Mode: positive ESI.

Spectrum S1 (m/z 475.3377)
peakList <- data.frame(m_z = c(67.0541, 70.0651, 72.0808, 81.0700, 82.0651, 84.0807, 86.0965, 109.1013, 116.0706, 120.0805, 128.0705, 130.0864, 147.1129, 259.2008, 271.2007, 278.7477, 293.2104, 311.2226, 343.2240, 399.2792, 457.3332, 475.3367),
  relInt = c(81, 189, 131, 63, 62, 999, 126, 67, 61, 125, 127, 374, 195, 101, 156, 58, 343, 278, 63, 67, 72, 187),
  assignment = c("C5H7+", "C4H8N+", "C4H10N+", "C6H9+", "C5H8N+", "C5H10N+", "C5H12N+", "C8H13+", "C5H10NO2+", "C8H10N+", "C6H10NO2+", "C6H12NO2+", "C6H15N2O2+", "C13H27N2O3+", "C14H27N2O3+", NA, NA, "C18H31O4+ (loss of C6H16N2O3)", "C17H31N2O5+ (loss of C7H16O2)", NA, NA, "precursor"))
Result: Best ion formula, uncertain: C24H47N2O7+. Observed at 4.5 min.

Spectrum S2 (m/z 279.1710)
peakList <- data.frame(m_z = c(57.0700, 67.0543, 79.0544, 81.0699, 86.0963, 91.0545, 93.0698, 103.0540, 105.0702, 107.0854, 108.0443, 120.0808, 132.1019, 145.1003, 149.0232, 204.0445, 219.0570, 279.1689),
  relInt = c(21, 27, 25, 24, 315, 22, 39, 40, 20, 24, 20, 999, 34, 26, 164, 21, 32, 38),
  assignment = c(NA, NA, NA, NA, "C5H12N+ (loss of C10H11NO3)", NA, NA, "C8H7+ (loss of C7H16N2O3)", NA, NA, NA, "C8H10N+ (loss of C7H13NO3)", NA, NA, "C8H5O3+ (loss of C7H18N2)", NA, NA, "precursor"))
Result: Tentatively H-Ile-Phe, CCC(C)C(N)C(=O)NC(Cc1ccccc1)C(=O)O or a related isomer (C15H22N2O3, [M+H]+). Observed at 4.5 min.
Chance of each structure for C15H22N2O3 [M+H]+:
- H-Leu-Phe-OH, CC(C)CC(N)C(=O)NC(Cc1ccccc1)C(=O)O (0.12)
- H-Phe-Leu-OH, CC(C)CC(NC(=O)C(N)Cc1ccccc1)C(=O)O (0.06)
- H-Ile-Phe, CCC(C)C(N)C(=O)NC(Cc1ccccc1)C(=O)O (0.05)
- Phenylalanylisoleucine, CCC(C)C(NC(=O)C(N)Cc1ccccc1)C(=O)O (0.03)
- not listed (0.74)

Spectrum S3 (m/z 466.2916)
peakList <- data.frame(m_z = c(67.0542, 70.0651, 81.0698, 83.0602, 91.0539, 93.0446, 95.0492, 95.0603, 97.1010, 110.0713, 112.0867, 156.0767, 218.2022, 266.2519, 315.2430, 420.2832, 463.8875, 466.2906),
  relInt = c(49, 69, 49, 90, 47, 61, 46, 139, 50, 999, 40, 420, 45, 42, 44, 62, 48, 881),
  assignment = c("C5H7+", "C4H8N+", "C6H9+", "C4H7N2+", "C7H7+", "C5H5N2+", "C6H7O+", "C5H7N2+", "C7H13+", "C5H8N3+", NA, "C6H10N3O2+", NA, NA, "C20H31N2O+ (loss of C4H9NO5)", NA, NA, "precursor"))
Result: Best ion formula, uncertain: C24H40N3O6+. Observed at 4.6 min.

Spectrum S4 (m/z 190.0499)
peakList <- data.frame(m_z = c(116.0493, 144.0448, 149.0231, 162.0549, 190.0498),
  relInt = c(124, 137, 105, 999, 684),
  assignment = c("C8H6N+ (loss of C2H2O3)", "C9H6NO+ (loss of CH2O2)", "C8H5O3+ (loss of C2H3N)", "C9H8NO2+ (loss of CO)", "precursor"))
Result: Likely Kynurenic acid, O=C(O)c1cc(=O)c2ccccc2[nH]1 (C10H7NO3, [M+H]+). Likely class: Quinolines and derivatives. Observed at 4.6 min.
Chance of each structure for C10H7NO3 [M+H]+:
- Kynurenic acid, O=C(O)c1cc(=O)c2ccccc2[nH]1 (0.78)
- 8-hydroxy-2-quinolinecarboxylic acid, O=C(O)c1ccc2cccc(O)c2n1 (0.05)
- not listed (0.17)

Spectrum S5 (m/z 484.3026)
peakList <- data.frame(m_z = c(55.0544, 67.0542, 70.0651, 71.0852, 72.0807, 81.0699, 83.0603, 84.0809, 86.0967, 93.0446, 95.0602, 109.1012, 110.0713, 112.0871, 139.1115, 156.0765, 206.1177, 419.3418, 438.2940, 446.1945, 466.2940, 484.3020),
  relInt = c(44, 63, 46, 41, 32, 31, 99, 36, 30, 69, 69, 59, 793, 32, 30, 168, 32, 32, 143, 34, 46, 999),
  assignment = c("C4H7+", "C5H7+", "C4H8N+", "C5H11+", "C4H10N+", NA, "C4H7N2+", "C5H10N+", NA, "C5H5N2+", "C5H7N2+", "C8H13+", "C5H8N3+", NA, NA, "C6H10N3O2+", "C12H16NO2+", NA, NA, NA, NA, "precursor"))
Result: Likely formula C24H41N3O7 ([M+H]+, ion C24H42N3O7+). This scan alone may not settle the call. Observed at 4.6 min.

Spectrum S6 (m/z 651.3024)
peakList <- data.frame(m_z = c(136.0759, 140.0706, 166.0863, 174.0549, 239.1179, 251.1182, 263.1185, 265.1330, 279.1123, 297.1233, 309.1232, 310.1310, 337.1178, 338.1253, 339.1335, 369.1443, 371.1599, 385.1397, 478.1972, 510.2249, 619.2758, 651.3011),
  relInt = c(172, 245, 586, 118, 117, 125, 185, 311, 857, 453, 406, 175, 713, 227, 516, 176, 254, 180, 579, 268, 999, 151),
  assignment = c("C8H10NO+", "C7H10NO2+", "C9H12NO2+", "C10H8NO2+", "C15H15N2O+", "C16H15N2O+", "C17H15N2O+", "C17H17N2O+", "C17H15N2O2+", "C17H17N2O3+", "C18H17N2O3+", "C18H18N2O3+•", "C19H17N2O4+", "C19H18N2O4+•", "C19H19N2O4+", "C20H21N2O5+", "C20H23N2O5+", "C20H21N2O6+", "C26H28N3O6+ (loss of C8H15NO3)", NA, "C33H39N4O8+ (loss of CH4O)", "precursor"))
Result: Likely formula C34H42N4O9 ([M+H]+, ion C34H43N4O9+). Observed at 4.6 min.
Chance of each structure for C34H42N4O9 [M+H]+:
- COC(=O)C1C(=O)c2c([nH]c(CC3NC(=O)C(C)=C3CCO)c2C)C1c1[nH]c(CC2NC(=O)C(CCO)=C2C)c(C)c1CCC(=O)O (in silico) (0.06)
- COC(=O)C1C(=O)c2c([nH]c(Cc3[nH]c(C=O)c(C)c3CCO)c2C)C1c1[nH]c(CC2NC(=O)C(CO)C2C)c(C)c1CCC(=O)O (in silico) (0.04)
- not listed (0.90)

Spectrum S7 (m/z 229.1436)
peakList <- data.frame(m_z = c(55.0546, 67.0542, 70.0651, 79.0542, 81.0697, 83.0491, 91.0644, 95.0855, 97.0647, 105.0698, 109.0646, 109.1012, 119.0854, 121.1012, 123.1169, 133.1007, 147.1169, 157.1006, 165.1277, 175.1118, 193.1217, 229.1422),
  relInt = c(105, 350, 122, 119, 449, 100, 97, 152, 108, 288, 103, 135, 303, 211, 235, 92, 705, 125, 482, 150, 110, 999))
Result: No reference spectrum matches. No formula scored well. Precursor loses 2 H2O to 193.1217, 3 H2O to 175.1118, CH2O2 + H2O to 165.1277. Small ions: 165.1277 C11H17O+, 157.1006 C12H13+, 123.1169 C9H15+, 121.1012 C9H13+, 109.1012 C8H13+, 109.0646 C7H9O+, 97.0647 C6H9O+, 95.0855 C7H11+, 83.0491 C5H7O+, 81.0697 C6H9+, 79.0542 C6H7+, 70.0651 C4H8N+, 67.0542 C5H7+, 55.0546 C4H7+. Possible markers: 70.0651 (proline immonium). Observed at 4.6 min.

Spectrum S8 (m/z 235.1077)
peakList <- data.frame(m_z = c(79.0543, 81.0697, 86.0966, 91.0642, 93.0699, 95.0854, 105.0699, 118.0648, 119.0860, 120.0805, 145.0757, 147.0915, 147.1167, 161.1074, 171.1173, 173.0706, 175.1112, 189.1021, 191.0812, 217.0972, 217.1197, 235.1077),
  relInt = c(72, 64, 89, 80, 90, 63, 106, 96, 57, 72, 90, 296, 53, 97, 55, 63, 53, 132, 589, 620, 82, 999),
  assignment = c("C6H7+ (loss of C6H8N2O3)", "C6H9+ (loss of C6H6N2O3)", NA, NA, "C7H9+ (loss of C5H6N2O3)", "C7H11+ (loss of C5H4N2O3)", "C8H9+ (loss of C4H6N2O3)", "C8H8N+ (loss of C4H7NO3)", "C9H11+ (loss of C3H4N2O3)", "C8H10N+ (loss of C4H5NO3)", "C9H9N2+ (loss of C3H6O3)", "C9H11N2+ (loss of C3H4O3)", "C11H15+ (loss of CN2O3)", "C10H13N2+ (loss of C2H2O3)", NA, "C10H9N2O+ (loss of C2H6O2)", NA, "C11H13N2O+ (loss of CH2O2)", "C10H11N2O2+ (loss of C2H4O)", "C12H13N2O2+ (loss of H2O)", NA, "precursor"))
Result: Tentatively 4-(2-hydroxyethyl)-6,7-dimethyl-1H-quinoxaline-2,3-dione, Cc1cc2[nH]c(=O)c(=O)n(CCO)c2cc1C (C12H14N2O3, [M+H]+). Observed at 4.6 min.
Chance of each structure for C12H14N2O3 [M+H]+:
- 4-(2-hydroxyethyl)-6,7-dimethyl-1H-quinoxaline-2,3-dione, Cc1cc2[nH]c(=O)c(=O)n(CCO)c2cc1C (0.55)
- not listed (0.45)

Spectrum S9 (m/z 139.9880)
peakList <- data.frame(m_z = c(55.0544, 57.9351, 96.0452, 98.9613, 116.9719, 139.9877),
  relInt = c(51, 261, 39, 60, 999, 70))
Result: Reads as inorganic or metal-containing ion. Observed at 4.6 min.

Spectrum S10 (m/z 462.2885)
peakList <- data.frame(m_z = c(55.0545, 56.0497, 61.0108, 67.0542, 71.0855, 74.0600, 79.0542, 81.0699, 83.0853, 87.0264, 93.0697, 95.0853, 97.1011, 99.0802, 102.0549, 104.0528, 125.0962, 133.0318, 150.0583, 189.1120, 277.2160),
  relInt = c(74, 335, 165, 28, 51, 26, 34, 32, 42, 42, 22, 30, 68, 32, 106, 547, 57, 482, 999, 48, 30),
  assignment = c("C4H7+", "C3H6N+", "C2H5S+", NA, "C5H11+", NA, NA, NA, "C6H11+", "C4H7S+", NA, NA, "C7H13+", NA, "C4H8NO2+", "C4H10NS+", "C8H13O+", "C5H9O2S+", "C5H12NO2S+", "C9H17O4+", NA))
Result: Best ion formula, uncertain: C23H44NO6S+. Observed at 4.6 min.

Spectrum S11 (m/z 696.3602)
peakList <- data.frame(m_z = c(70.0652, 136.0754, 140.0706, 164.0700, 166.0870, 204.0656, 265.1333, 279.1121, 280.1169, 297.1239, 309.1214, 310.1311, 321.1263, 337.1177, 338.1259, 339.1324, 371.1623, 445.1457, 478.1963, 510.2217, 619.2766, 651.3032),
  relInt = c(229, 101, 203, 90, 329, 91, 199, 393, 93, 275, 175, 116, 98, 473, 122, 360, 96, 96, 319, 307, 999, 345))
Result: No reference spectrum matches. No formula scored well. Precursor loses C2H7N to 651.3032. Small ions: 140.0706 C7H10NO2+, 136.0754 C8H10NO+, 70.0652 C4H8N+. Possible markers: 70.0652 (proline immonium). Observed at 4.6 min.

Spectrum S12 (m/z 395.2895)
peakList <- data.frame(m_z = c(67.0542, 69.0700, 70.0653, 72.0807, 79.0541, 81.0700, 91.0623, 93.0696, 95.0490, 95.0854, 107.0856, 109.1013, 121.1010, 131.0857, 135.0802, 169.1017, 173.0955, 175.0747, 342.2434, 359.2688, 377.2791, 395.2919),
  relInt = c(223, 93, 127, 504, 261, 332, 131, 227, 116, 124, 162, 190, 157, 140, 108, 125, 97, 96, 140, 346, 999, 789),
  assignment = c("C5H7+", "C5H9+", "C4H8N+", "C4H10N+", "C6H7+", "C6H9+", NA, "C7H9+", "C6H7O+", "C7H11+", "C8H11+", "C8H13+", "C9H13+", "C10H11+", "C9H11O+", "C13H13+", "C12H13O+", "C11H11O2+", "C22H32NO2+ (loss of 2 H2O + NH3)", "C22H35N2O2+ (loss of 2 H2O)", "C22H37N2O3+ (loss of H2O)", "precursor"))
Result: Best ion formula, uncertain: C22H39N2O4+. This scan alone may not settle the call. Observed at 4.6 min.

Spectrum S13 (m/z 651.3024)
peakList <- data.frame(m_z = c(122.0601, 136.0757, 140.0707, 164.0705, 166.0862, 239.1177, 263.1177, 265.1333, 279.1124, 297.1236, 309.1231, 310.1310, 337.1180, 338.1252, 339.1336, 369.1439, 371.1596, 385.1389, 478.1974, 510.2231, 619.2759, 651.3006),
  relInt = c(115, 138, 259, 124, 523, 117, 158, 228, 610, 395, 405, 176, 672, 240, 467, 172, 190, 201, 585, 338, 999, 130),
  assignment = c("C7H8NO+", "C8H10NO+", "C7H10NO2+", "C9H10NO2+", "C9H12NO2+", "C15H15N2O+", "C17H15N2O+", "C17H17N2O+", "C17H15N2O2+", "C17H17N2O3+", "C18H17N2O3+", "C18H18N2O3+•", "C19H17N2O4+", "C19H18N2O4+•", "C19H19N2O4+", "C20H21N2O5+", "C20H23N2O5+", "C20H21N2O6+", "C26H28N3O6+ (loss of C8H15NO3)", "C27H32N3O7+ (loss of C7H11NO2)", "C33H39N4O8+ (loss of CH4O)", "precursor"))
Result: Likely formula C34H42N4O9 ([M+H]+, ion C34H43N4O9+). Observed at 4.7 min.
Chance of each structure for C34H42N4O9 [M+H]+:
- COC(=O)C1C(=O)c2c([nH]c(CC3NC(=O)C(C)=C3CCO)c2C)C1c1[nH]c(CC2NC(=O)C(CCO)=C2C)c(C)c1CCC(=O)O (in silico) (0.06)
- COC(=O)C1C(=O)c2c([nH]c(Cc3[nH]c(C=O)c(C)c3CCO)c2C)C1c1[nH]c(CC2NC(=O)C(CO)C2C)c(C)c1CCC(=O)O (in silico) (0.04)
- not listed (0.90)

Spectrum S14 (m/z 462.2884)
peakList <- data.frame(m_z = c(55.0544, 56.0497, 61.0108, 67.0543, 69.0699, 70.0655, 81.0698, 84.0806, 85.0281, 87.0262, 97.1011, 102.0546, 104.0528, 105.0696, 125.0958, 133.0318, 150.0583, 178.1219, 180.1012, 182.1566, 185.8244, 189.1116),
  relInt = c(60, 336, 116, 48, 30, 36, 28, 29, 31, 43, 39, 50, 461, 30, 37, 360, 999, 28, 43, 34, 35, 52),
  assignment = c("C4H7+", "C3H6N+", "C2H5S+", "C5H7+", NA, NA, NA, NA, NA, "C4H7S+", NA, "C4H8NO2+", "C4H10NS+", NA, NA, "C5H9O2S+", "C5H12NO2S+", NA, "C10H14NO2+", NA, NA, "C9H17O4+"))
Result: Best ion formula, uncertain: C23H44NO6S+. Observed at 4.7 min.

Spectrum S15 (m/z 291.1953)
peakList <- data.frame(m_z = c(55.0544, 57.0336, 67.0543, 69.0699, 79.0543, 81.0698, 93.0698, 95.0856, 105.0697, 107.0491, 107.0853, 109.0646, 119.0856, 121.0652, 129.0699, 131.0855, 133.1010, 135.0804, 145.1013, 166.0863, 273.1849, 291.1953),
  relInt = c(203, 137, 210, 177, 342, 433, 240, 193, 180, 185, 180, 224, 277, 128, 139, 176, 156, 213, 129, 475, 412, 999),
  assignment = c("C4H7+", "C3H5O+", "C5H7+", "C5H9+", "C6H7+", "C6H9+", "C7H9+ (loss of C11H18O3)", "C7H11+ (loss of C11H16O3)", "C8H9+ (loss of C10H18O3)", "C7H7O+ (loss of C11H20O2)", "C8H11+ (loss of C10H16O3)", "C7H9O+ (loss of C11H18O2)", "C9H11+ (loss of C9H16O3)", "C8H9O+ (loss of C10H18O2)", "C10H9+ (loss of C8H18O3)", "C10H11+ (loss of C8H16O3)", "C10H13+ (loss of C8H14O3)", "C9H11O+ (loss of C9H16O2)", "C11H13+ (loss of C7H14O3)", NA, "C18H25O2+ (loss of H2O)", "precursor"))
Result: The ion is C18H27O3+. Observed at 4.7 min.

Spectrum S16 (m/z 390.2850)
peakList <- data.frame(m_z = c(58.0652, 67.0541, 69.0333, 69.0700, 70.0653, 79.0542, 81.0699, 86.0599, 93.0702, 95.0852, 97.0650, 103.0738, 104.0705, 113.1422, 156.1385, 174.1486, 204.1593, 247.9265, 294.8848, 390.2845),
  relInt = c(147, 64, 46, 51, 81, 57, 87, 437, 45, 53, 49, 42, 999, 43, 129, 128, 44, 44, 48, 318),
  assignment = c("C3H8N+", "C5H7+", "C4H5O+", "C5H9+", "C4H8N+", "C6H7+", "C6H9+", "C4H8NO+", "C7H9+", "C7H11+", "C6H9O+", NA, "C4H10NO2+", NA, "C9H18NO+", "C9H20NO2+", "C10H22NO3+ (loss of C10H18O3)", NA, NA, "precursor"))
Result: Best ion formula, uncertain: C20H40NO6+. This scan alone may not settle the call. Observed at 4.7 min.

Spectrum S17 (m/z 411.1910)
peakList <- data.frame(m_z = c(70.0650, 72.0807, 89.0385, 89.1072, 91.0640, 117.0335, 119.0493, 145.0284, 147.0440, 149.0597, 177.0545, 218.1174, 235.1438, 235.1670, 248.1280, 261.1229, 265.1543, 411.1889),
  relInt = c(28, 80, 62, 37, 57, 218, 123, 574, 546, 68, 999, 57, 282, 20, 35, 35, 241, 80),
  assignment = c(NA, "C4H10N+", "C7H5+", NA, NA, "C8H5O+", "C8H7O+ (piece *C=Cc1ccc(O)cc1)", "C9H5O2+", "C9H7O2+ coumaroyl acylium", "C9H9O2+", "C10H9O3+ feruloyl acylium", "C13H16NO2+ (piece *CCCCNC(=O)C=Cc1ccc(O)cc1)", "C13H19N2O2+ (piece *NCCCCNC(=O)C=Cc1ccc(O)cc1)", NA, NA, NA, "C14H21N2O3+ (loss of C9H6O2)", "precursor"))
Result: Likely COc1cc(C=CC(=O)NCCCCNC(=O)C=Cc2ccc(O)cc2)ccc1O (C23H26N2O5, [M+H]+). Observed at 4.8 min.
Chance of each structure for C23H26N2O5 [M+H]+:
- COc1cc(C=CC(=O)NCCCCNC(=O)C=Cc2ccc(O)cc2)ccc1O (0.73)
- Coumaroyl feruloylputrescine, COc1cc(C=CC(=O)N(CCCCN)C(=O)C=Cc2ccc(O)cc2)ccc1O (0.04)
- not listed (0.23)

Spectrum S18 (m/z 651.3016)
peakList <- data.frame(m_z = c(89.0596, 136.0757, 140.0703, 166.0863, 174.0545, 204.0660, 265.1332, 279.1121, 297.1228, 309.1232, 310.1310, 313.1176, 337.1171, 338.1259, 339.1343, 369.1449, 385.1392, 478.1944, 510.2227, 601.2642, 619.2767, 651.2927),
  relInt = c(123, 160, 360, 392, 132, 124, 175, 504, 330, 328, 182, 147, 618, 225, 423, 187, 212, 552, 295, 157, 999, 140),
  assignment = c(NA, "C8H10NO+", "C7H10NO2+", "C9H12NO2+", "C10H8NO2+", "C11H10NO3+", "C17H17N2O+", "C17H15N2O2+", "C17H17N2O3+", "C18H17N2O3+", "C18H18N2O3+•", "C17H17N2O4+", "C19H17N2O4+", "C19H18N2O4+•", "C19H19N2O4+", "C20H21N2O5+", "C20H21N2O6+", "C23H30N2O9+•", "C27H32N3O7+ (loss of C7H11NO2)", "C33H37N4O7+ (loss of CH6O2)", "C33H39N4O8+ (loss of CH4O)", NA))
Result: Likely formula C34H42N4O9 ([M+H]+, ion C34H43N4O9+). Observed at 4.8 min.
Chance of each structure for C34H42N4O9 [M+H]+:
- COC(=O)C1C(=O)c2c([nH]c(CC3NC(=O)C(C)=C3CCO)c2C)C1c1[nH]c(CC2NC(=O)C(CCO)=C2C)c(C)c1CCC(=O)O (in silico) (0.06)
- COC(=O)C1C(=O)c2c([nH]c(Cc3[nH]c(C=O)c(C)c3CCO)c2C)C1c1[nH]c(CC2NC(=O)C(CO)C2C)c(C)c1CCC(=O)O (in silico) (0.04)
- not listed (0.90)

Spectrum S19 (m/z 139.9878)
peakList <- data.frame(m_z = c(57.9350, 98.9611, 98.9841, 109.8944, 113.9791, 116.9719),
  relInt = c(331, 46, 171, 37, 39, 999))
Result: Reads as inorganic or metal-containing ion. Observed at 4.8 min.

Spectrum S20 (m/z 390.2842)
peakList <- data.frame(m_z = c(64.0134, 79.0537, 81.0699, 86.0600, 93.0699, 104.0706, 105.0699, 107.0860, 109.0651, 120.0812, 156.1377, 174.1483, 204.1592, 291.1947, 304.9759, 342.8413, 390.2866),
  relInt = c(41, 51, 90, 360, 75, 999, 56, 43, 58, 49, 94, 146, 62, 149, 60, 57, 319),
  assignment = c(NA, "C6H7+", "C6H9+", "C4H8NO+", "C7H9+", "C4H10NO2+", "C8H9+", "C8H11+", "C7H9O+", "C8H10N+", "C9H18NO+", "C9H20NO2+", "C10H22NO3+ (loss of C10H18O3)", "C18H27O3+ (loss of C2H13NO3)", NA, NA, "precursor"))
Result: Best ion formula, uncertain: C20H40NO6+. This scan alone may not settle the call. Observed at 4.8 min.

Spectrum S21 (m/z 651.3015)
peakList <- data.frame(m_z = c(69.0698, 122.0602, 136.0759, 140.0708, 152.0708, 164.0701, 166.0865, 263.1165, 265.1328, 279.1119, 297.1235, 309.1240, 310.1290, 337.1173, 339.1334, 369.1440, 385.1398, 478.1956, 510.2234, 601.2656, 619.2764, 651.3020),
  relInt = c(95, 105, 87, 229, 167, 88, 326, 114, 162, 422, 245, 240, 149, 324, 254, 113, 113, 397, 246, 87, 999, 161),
  assignment = c("C5H9+", "C7H8NO+", "C8H10NO+", "C7H10NO2+", "C8H10NO2+", "C9H10NO2+", "C9H12NO2+", NA, "C17H17N2O+", "C17H15N2O2+", "C17H17N2O3+", "C18H17N2O3+", "C15H20NO6+", "C19H17N2O4+", "C19H19N2O4+", "C20H21N2O5+", "C20H21N2O6+", "C26H28N3O6+ (loss of C8H15NO3)", "C27H32N3O7+ (loss of C7H11NO2)", "C33H37N4O7+ (loss of CH6O2)", "C33H39N4O8+ (loss of CH4O)", "precursor"))
Result: Likely formula C34H42N4O9 ([M+H]+, ion C34H43N4O9+). Likely class: Tetrapyrroles and derivatives. Observed at 4.8 min.
Chance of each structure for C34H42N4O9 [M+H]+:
- COC(=O)C1C(=O)c2c([nH]c(CC3NC(=O)C(C)=C3CCO)c2C)C1c1[nH]c(CC2NC(=O)C(CCO)=C2C)c(C)c1CCC(=O)O (in silico) (0.06)
- COC(=O)C1C(=O)c2c([nH]c(Cc3[nH]c(C=O)c(C)c3CCO)c2C)C1c1[nH]c(CC2NC(=O)C(CO)C2C)c(C)c1CCC(=O)O (in silico) (0.04)
- not listed (0.90)

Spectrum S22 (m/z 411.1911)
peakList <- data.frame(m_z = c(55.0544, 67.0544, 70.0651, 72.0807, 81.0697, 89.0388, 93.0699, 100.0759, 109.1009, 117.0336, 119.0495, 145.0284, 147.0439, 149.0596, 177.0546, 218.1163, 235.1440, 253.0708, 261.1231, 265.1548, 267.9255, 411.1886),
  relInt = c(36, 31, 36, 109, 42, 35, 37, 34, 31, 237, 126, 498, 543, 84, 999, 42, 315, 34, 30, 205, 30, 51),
  assignment = c(NA, NA, NA, "C4H10N+", "C6H9+", NA, NA, NA, NA, "C8H5O+", "C8H7O+ (piece *C=Cc1ccc(O)cc1)", "C9H5O2+", "C9H7O2+ coumaroyl acylium", "C9H9O2+", "C10H9O3+ feruloyl acylium", NA, "C13H19N2O2+ (piece *NCCCCNC(=O)C=Cc1ccc(O)cc1)", NA, NA, "C14H21N2O3+ (loss of C9H6O2)", NA, "precursor"))
Result: Likely COc1cc(C=CC(=O)NCCCCNC(=O)C=Cc2ccc(O)cc2)ccc1O (C23H26N2O5, [M+H]+). Observed at 4.8 min.
Chance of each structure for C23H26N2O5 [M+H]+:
- COc1cc(C=CC(=O)NCCCCNC(=O)C=Cc2ccc(O)cc2)ccc1O (0.73)
- Coumaroyl feruloylputrescine, COc1cc(C=CC(=O)N(CCCCN)C(=O)C=Cc2ccc(O)cc2)ccc1O (0.04)
- not listed (0.23)

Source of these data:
Sample origin: Mus musculus
Mass spectrometer: Q Exactive
Preparation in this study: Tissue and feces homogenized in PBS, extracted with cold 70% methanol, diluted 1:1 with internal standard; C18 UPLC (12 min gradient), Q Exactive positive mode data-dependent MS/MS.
Extract: 70% methanol
Material: feces
Genotype: wild type
Study: BAAT knockout mouse metabolome
